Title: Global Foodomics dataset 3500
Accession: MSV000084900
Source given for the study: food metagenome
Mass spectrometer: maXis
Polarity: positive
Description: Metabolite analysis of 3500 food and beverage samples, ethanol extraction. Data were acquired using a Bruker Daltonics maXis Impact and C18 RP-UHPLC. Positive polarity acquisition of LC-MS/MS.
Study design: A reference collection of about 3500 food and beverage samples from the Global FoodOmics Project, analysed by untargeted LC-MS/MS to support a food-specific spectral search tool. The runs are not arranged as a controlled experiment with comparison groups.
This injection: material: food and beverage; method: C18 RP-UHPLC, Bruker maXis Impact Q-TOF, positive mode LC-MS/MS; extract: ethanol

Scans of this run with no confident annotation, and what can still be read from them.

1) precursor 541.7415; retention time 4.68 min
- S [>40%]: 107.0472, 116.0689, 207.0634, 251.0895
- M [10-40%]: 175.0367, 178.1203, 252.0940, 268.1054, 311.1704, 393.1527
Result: Small ions: 116.0689 C5H10NO2+.

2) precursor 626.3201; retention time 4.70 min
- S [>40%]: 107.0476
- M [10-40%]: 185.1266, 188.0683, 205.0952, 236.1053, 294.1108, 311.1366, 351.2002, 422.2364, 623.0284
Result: No confident match or formula.

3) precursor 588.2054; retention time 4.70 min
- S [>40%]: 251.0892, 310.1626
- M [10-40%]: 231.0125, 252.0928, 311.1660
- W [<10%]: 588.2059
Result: Candidate ion formulas, none certain: C29H34NO12+ (95% of fragment height).

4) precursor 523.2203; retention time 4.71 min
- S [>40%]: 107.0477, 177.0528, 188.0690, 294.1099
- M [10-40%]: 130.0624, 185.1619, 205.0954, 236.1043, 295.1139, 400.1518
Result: Ion C32H31N2O5+, likely [M+H]+ of C32H30N2O5; structure open.
Peak assignments: 400.1518: C25H22NO4+ (C7H9NO lost); 294.1099: C18H16NO3+; 236.1043: C16H14NO+; 205.0954: C11H13N2O2+; 188.0690: C11H10NO2+; 177.0528: C10H9O3+; 107.0477: C7H7O+

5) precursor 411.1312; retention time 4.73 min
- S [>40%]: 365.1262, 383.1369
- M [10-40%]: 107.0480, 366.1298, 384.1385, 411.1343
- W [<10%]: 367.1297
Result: Neutral losses: CO to 383.1369, CH2O2 to 365.1262.

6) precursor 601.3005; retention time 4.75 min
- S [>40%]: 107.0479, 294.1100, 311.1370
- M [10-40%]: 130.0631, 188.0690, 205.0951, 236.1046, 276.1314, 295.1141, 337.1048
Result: Unknown.

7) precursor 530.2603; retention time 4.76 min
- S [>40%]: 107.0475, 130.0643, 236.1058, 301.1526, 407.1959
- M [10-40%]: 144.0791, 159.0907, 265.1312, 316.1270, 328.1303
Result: Best ion formula, uncertain: C31H36N3O5+.
Peak assignments: 328.1303: C22H18NO2+; 316.1270: C16H18N3O4+; 301.1526: C17H21N2O3+; 265.1312: C17H17N2O+; 236.1058: C16H14NO+; 159.0907: C10H11N2+; 144.0791: C10H10N+; 130.0643: C9H8N+; 107.0475: C7H7O+

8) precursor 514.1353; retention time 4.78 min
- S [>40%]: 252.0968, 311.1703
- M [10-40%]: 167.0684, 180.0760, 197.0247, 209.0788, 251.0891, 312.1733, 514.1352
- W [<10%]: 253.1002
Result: Candidate ion formulas, none certain: C22H28NO11S+ (97% of fragment height).
